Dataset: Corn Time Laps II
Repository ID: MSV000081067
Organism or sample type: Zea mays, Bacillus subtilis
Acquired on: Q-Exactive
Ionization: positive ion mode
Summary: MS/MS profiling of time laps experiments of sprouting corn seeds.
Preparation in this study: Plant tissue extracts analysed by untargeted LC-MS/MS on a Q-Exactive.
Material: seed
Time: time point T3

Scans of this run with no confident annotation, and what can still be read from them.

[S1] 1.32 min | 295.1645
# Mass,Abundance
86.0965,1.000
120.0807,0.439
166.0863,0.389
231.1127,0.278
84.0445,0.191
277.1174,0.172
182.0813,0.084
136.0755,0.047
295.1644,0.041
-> Tentatively H-Leu-Tyr-OH, CC(C)CC(N)C(=O)NC(Cc1ccc(O)cc1)C(=O)O or a related isomer (C15H22N2O4, [M+H]+). Estimated probability 0.55.
Ranked candidates for C15H22N2O4 [M+H]+: 0.55 H-Leu-Tyr-OH, CC(C)CC(N)C(=O)NC(Cc1ccc(O)cc1)C(=O)O; 0.11 Ile-Tyr, CCC(C)C(N)C(=O)NC(Cc1ccc(O)cc1)C(=O)O; 0.34 something else
Assigned peaks: 84.0445: C4H6NO+; 86.0965: C5H12N+; 120.0807: C8H10N+; 136.0755: C8H10NO+; 166.0863: C9H12NO2+; 182.0813: C9H12NO3+; 231.1127: C13H15N2O2+ loss of C2H8O2; 295.1644: C15H23N2O4+ precursor

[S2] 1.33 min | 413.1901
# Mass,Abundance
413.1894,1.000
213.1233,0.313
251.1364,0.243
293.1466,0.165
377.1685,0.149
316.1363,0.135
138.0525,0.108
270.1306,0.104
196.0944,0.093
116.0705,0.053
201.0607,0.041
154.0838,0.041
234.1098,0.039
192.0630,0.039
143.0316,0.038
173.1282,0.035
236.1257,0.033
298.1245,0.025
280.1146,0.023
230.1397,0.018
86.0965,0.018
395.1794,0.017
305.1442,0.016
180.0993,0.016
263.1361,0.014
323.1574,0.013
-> Ion formula probably C17H30N2NaO8+. Estimated probability 0.56.
Assigned peaks: 86.0965: C5H12N+; 116.0705: C5H10NO2+; 138.0525: C5H9NNaO2+; 143.0316: C4H8NaO4+; 154.0838: C6H13NNaO2+; 173.1282: C8H17N2O2+; 180.0993: C8H15NNaO2+; 192.0630: C8H11NNaO3+; 196.0944: C8H15NNaO3+; 201.0607: C5H13O8+; 213.1233: C10H17N2O3+; 230.1397: C11H20NO4+; 234.1098: C11H17NNaO3+; 236.1257: C11H19NNaO3+; 251.1364: C11H20N2NaO3+; 263.1361: C12H20N2NaO3+; 270.1306: C11H21NNaO5+; 280.1146: C12H19NNaO5+; 293.1466: C13H22N2NaO4+; 298.1245: C12H21NNaO6+; 316.1363: C12H23NNaO7+ loss of C5H7NO; 323.1574: C14H24N2NaO5+ loss of C3H6O3; 395.1794: C17H28N2NaO7+ loss of H2O; 413.1894: C17H30N2NaO8+ precursor

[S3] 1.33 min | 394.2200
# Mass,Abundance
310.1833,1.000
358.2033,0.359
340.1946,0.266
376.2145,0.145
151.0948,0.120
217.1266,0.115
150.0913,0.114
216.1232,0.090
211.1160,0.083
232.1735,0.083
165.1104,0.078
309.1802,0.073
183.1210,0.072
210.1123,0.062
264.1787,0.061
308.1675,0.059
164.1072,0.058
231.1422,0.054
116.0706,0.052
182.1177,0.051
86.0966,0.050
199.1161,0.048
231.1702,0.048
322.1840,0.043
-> Low-mass fragments fit 164.1072 C10H14NO+, 150.0913 C9H12NO+, 116.0706 C5H10NO2+, 86.0966 C5H12N+. Formula: undetermined. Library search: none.

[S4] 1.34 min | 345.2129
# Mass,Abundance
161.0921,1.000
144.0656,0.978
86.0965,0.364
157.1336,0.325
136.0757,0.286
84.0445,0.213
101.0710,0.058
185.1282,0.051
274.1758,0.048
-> Likely formula C15H28N4O5 ([M+H]+, ion C15H29N4O5+). Class: Polypeptides. Estimated probability 0.83.
Assigned peaks: 84.0445: C4H6NO+; 86.0965: C5H12N+; 101.0710: C4H9N2O+; 136.0757: C8H10NO+; 144.0656: C6H10NO3+; 157.1336: C8H17N2O+; 161.0921: C6H13N2O3+; 185.1282: C9H17N2O2+; 274.1758: C12H24N3O4+ loss of C3H5NO

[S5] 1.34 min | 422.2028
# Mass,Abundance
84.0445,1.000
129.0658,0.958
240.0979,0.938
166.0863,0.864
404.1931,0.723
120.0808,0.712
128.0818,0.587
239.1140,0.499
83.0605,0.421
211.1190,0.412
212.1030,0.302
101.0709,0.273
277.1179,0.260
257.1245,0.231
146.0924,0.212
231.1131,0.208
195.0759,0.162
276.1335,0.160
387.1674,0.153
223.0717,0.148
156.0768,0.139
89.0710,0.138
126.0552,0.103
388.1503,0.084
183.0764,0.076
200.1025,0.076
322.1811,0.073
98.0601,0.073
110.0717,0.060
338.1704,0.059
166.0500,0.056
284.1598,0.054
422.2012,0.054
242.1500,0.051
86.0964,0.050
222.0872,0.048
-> [M+H]+ of C19H27N5O6; probably Gln-Gln-Phe, NC(=O)CCC(N)C(=O)NC(CCC(N)=O)C(=O)NC(Cc1ccccc1)C(=O)O or a near isomer. Estimated probability 0.72.
Ranked candidates for C19H27N5O6 [M+H]+: 0.72 Gln-Gln-Phe, NC(=O)CCC(N)C(=O)NC(CCC(N)=O)C(=O)NC(Cc1ccccc1)C(=O)O; 0.28 something else
Assigned peaks: 83.0605: C4H7N2+; 84.0445: C4H6NO+; 86.0964: C5H12N+; 89.0710: C3H9N2O+; 98.0601: C5H8NO+; 101.0709: C4H9N2O+; 110.0717: C5H8N3+; 120.0808: C8H10N+; 126.0552: C6H8NO2+; 128.0818: C5H10N3O+; 129.0658: C5H9N2O2+; 146.0924: C5H12N3O2+; 156.0768: C6H10N3O2+; 166.0500: C8H8NO3+; 166.0863: C9H12NO2+; 183.0764: C8H11N2O3+; 195.0759: C9H11N2O3+; 200.1025: C8H14N3O3+; 211.1190: C9H15N4O2+; 212.1030: C9H14N3O3+; 222.0872: C10H12N3O3+; 223.0717: C10H11N2O4+; 231.1131: C13H15N2O2+; 239.1140: C10H15N4O3+; 240.0979: C10H14N3O4+; 242.1500: C11H20N3O3+; 257.1245: C10H17N4O4+; 276.1335: C14H18N3O3+; 277.1179: C14H17N2O4+; 284.1598: C13H22N3O4+; 338.1704: C16H24N3O5+ loss of C3H4N2O; 387.1674: C19H23N4O5+ loss of H2O + NH3; 404.1931: C19H26N5O5+ loss of H2O; 422.2012: C19H28N5O6+ precursor

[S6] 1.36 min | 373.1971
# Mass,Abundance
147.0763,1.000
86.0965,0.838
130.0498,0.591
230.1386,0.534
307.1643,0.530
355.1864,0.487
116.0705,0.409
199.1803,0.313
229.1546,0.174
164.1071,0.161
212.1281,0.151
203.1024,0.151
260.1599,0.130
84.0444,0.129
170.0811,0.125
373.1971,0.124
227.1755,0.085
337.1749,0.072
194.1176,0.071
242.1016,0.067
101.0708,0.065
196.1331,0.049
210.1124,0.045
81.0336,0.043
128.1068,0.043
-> Composition C17H29N2O7+; not identified further. Class: Carboxylic acids and derivatives. This scan alone may not settle the call. Estimated probability 0.93.
Assigned peaks: 81.0336: C5H5O+; 84.0444: C4H6NO+; 86.0965: C5H12N+; 101.0708: C4H9N2O+; 116.0705: C5H10NO2+; 128.1068: C7H14NO+; 130.0498: C5H8NO3+; 147.0763: C5H11N2O3+; 164.1071: C10H14NO+; 170.0811: C8H12NO3+; 194.1176: C11H16NO2+; 196.1331: C11H18NO2+; 199.1803: C11H23N2O+; 203.1024: C8H15N2O4+; 210.1124: C11H16NO3+; 212.1281: C11H18NO3+; 227.1755: C12H23N2O2+; 229.1546: C11H21N2O3+; 230.1386: C11H20NO4+; 242.1016: C11H16NO5+; 307.1643: C16H23N2O4+ loss of CH6O3; 337.1749: C17H25N2O5+ loss of 2 H2O; 355.1864: C17H27N2O6+ loss of H2O; 373.1971: C17H29N2O7+ precursor

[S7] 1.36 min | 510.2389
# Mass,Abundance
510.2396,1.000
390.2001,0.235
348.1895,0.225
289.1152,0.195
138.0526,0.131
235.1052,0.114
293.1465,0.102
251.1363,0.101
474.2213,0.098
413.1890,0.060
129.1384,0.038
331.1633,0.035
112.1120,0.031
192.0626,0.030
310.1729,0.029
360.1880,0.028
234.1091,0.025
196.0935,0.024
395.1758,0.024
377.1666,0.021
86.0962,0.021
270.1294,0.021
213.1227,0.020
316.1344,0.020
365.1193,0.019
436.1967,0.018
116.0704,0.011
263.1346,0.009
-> Likely formula C22H37N3O9 ([M+Na]+, ion C22H37N3NaO9+). Estimated probability 0.88.
Ranked candidates for C22H37N3O9 [M+Na]+: 0.12 CC(C)CC(NCC(=O)C(O)C(O)C(O)CO)C(=O)N1CCCC1C(=O)N1CCCC1C(=O)O (in silico); 0.06 CCC(C)C(NCC(=O)C(O)C(O)C(O)CO)C(=O)N1CCCC1C(=O)N1CCCC1C(=O)O (in silico); 0.82 something else
Assigned peaks: 86.0962: C5H12N+; 112.1120: C7H14N+; 116.0704: C5H10NO2+; 129.1384: C7H17N2+; 138.0526: C5H9NNaO2+; 192.0626: C8H11NNaO3+; 213.1227: C10H17N2O3+; 235.1052: C10H16N2NaO3+; 251.1363: C11H20N2NaO3+; 270.1294: C8H20N3O7+; 289.1152: C13H18N2NaO4+; 293.1465: C13H22N2NaO4+; 310.1729: C13H25N3NaO4+; 316.1344: C9H22N3O9+; 331.1633: C16H24N2NaO4+; 348.1895: C16H27N3NaO4+; 360.1880: C17H27N3NaO4+; 377.1666: C17H26N2NaO6+; 413.1890: C17H30N2NaO8+ loss of C5H7NO; 436.1967: C22H30NO8+ loss of H7N2NaO; 510.2396: C22H37N3NaO9+ precursor

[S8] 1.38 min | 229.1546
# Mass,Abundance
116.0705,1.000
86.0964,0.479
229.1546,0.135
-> Likely formula C11H20N2O3 ([M+H]+, ion C11H21N2O3+). Estimated probability 0.99.
Ranked candidates for C11H20N2O3 [M+H]+: 0.29 H-Ile-Pro-OH, CCC(C)C(N)C(=O)N1CCCC1C(=O)O; 0.17 Leucylproline, CC(C)CC(N)C(=O)N1CCCC1C(=O)O; 0.54 something else
Assigned peaks: 86.0964: C5H12N+; 116.0705: C5H10NO2+; 229.1546: C11H21N2O3+ precursor

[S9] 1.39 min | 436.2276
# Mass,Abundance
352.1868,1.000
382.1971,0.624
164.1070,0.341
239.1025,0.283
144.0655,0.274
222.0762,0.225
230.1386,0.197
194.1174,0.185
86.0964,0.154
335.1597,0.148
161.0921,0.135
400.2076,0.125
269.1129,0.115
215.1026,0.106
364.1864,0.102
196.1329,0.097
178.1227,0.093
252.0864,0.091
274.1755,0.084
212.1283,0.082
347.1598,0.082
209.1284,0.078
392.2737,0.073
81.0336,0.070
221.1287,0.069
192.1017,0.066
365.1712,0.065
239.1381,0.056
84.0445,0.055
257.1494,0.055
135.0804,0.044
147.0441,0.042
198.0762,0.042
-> Likely formula C18H33N3O9 ([M+H]+, ion C18H34N3O9+). Estimated probability 0.78.
Assigned peaks: 81.0336: C5H5O+; 84.0445: C4H6NO+; 86.0964: C5H12N+; 135.0804: C9H11O+; 144.0655: C6H10NO3+; 147.0441: C9H7O2+; 161.0921: C6H13N2O3+; 164.1070: C10H14NO+; 178.1227: C11H16NO+; 192.1017: C11H14NO2+; 194.1174: C11H16NO2+; 196.1329: C11H18NO2+; 198.0762: C9H12NO4+; 209.1284: C11H17N2O2+; 212.1283: C11H18NO3+; 215.1026: C9H15N2O4+; 221.1287: C12H17N2O2+; 222.0762: C11H12NO4+; 230.1386: C11H20NO4+; 239.1025: C11H15N2O4+; 239.1381: C12H19N2O3+; 257.1494: C12H21N2O4+; 274.1755: C12H24N3O4+; 335.1597: C17H23N2O5+; 347.1598: C18H23N2O5+ loss of H11NO4; 352.1868: C17H26N3O5+ loss of CH8O4; 364.1864: C18H26N3O5+ loss of H8O4; 365.1712: C18H25N2O6+ loss of H9NO3; 382.1971: C18H28N3O6+ loss of 3 H2O; 400.2076: C18H30N3O7+ loss of 2 H2O

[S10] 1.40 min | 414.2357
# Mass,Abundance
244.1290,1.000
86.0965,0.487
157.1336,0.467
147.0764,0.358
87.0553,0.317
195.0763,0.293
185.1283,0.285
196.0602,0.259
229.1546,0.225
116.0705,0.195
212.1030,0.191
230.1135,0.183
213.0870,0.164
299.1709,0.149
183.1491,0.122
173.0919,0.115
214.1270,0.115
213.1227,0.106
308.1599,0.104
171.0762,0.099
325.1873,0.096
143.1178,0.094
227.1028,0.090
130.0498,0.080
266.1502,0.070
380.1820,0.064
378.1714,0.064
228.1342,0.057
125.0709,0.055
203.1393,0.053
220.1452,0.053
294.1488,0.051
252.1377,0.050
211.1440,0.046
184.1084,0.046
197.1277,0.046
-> Likely formula C18H31N5O6 ([M+H]+, ion C18H32N5O6+). Estimated probability 0.83.
Assigned peaks: 86.0965: C5H12N+; 87.0553: C3H7N2O+; 116.0705: C5H10NO2+; 125.0709: C6H9N2O+; 130.0498: C5H8NO3+; 143.1178: C7H15N2O+; 147.0764: C5H11N2O3+; 157.1336: C8H17N2O+; 171.0762: C7H11N2O3+; 173.0919: C7H13N2O3+; 183.1491: C10H19N2O+; 184.1084: C8H14N3O2+; 185.1283: C9H17N2O2+; 195.0763: C9H11N2O3+; 196.0602: C9H10NO4+; 197.1277: C10H17N2O2+; 203.1393: C9H19N2O3+; 211.1440: C11H19N2O2+; 212.1030: C9H14N3O3+; 213.0870: C9H13N2O4+; 213.1227: C10H17N2O3+; 220.1452: C12H18N3O+; 227.1028: C10H15N2O4+; 228.1342: C10H18N3O3+; 229.1546: C11H21N2O3+; 230.1135: C9H16N3O4+; 244.1290: C10H18N3O4+; 266.1502: C13H20N3O3+; 299.1709: C13H23N4O4+; 308.1599: C15H22N3O4+; 325.1873: C15H25N4O4+ loss of C3H7NO2

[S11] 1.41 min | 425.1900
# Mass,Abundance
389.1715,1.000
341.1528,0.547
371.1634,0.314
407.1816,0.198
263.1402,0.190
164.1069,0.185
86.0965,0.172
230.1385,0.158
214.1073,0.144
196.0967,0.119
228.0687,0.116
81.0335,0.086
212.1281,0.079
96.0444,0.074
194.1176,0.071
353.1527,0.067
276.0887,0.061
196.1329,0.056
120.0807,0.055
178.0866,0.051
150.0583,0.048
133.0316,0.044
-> Low-mass fragments fit 120.0807 C8H10N+, 96.0444 C5H6NO+, 86.0965 C5H12N+, 81.0335 C5H5O+. Formula: undetermined. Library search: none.

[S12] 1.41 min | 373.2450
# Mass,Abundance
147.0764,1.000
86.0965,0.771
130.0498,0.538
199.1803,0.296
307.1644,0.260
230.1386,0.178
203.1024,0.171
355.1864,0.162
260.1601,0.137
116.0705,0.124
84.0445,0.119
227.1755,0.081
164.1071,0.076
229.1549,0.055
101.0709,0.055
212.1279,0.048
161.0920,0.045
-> Tentatively Ile-Ile-Gln, CCC(C)C(N)C(=O)NC(C(=O)NC(CCC(N)=O)C(=O)O)C(C)CC or a related isomer (C17H32N4O5, [M+H]+). Class: Polypeptides. Estimated probability 0.52.
Ranked candidates for C17H32N4O5 [M+H]+: 0.12 Leu-Leu-Gln, CC(C)CC(N)C(=O)NC(CC(C)C)C(=O)NC(CCC(N)=O)C(=O)O; 0.09 Ile-Ile-Gln, CCC(C)C(N)C(=O)NC(C(=O)NC(CCC(N)=O)C(=O)O)C(C)CC; 0.08 Leu-Ile-Gln, CCC(C)C(NC(=O)C(N)CC(C)C)C(=O)NC(CCC(N)=O)C(=O)O; 0.07 Ile-Leu-Gln, CCC(C)C(N)C(=O)NC(CC(C)C)C(=O)NC(CCC(N)=O)C(=O)O; 0.64 something else
Assigned peaks: 84.0445: C4H6NO+; 86.0965: C5H12N+; 101.0709: C4H9N2O+; 116.0705: C5H10NO2+; 130.0498: C5H8NO3+; 147.0764: C5H11N2O3+; 161.0920: C6H13N2O3+; 164.1071: C10H14NO+; 199.1803: C11H23N2O+; 203.1024: C8H15N2O4+; 212.1279: C11H18NO3+; 227.1755: C12H23N2O2+; 229.1549: C11H21N2O3+; 230.1386: C11H20NO4+; 260.1601: C11H22N3O4+

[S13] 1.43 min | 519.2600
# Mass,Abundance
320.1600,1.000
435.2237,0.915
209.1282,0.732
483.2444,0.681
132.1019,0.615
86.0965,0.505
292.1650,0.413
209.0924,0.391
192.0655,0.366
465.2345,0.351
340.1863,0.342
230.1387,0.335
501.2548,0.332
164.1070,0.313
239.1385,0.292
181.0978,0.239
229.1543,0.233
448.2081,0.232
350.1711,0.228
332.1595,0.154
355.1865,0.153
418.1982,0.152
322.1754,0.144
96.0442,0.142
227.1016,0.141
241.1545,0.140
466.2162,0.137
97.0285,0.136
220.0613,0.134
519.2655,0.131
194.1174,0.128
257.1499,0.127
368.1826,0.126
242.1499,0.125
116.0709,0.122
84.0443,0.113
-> Low-mass fragments fit 164.1070 C10H14NO+, 116.0709 C5H10NO2+, 97.0285 C5H5O2+, 86.0965 C5H12N+, 84.0443 C4H6NO+. Formula: undetermined. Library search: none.

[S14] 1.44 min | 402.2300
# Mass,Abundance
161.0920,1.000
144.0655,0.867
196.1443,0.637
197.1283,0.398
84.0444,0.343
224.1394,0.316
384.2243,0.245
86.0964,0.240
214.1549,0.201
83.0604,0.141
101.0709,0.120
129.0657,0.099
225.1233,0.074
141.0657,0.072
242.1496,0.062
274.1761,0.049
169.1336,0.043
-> Low-mass fragments fit 161.0920 C6H13N2O3+, 144.0655 C6H10NO3+, 141.0657 C6H9N2O2+, 129.0657 C5H9N2O2+, 101.0709 C4H9N2O+, 86.0964 C5H12N+, 84.0444 C4H6NO+, 83.0604 C4H7N2+. Formula: undetermined. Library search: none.

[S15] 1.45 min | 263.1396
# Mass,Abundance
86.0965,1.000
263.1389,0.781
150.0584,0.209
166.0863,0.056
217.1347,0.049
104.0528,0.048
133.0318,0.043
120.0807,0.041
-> Ion formula probably C14H19N2O3+. May be an in-source fragment. Estimated probability 0.76.
Assigned peaks: 86.0965: C5H12N+; 120.0807: C8H10N+; 166.0863: C9H12NO2+ loss of C5H7NO; 217.1347: C13H17N2O+ loss of CH2O2; 263.1389: C14H19N2O3+ precursor
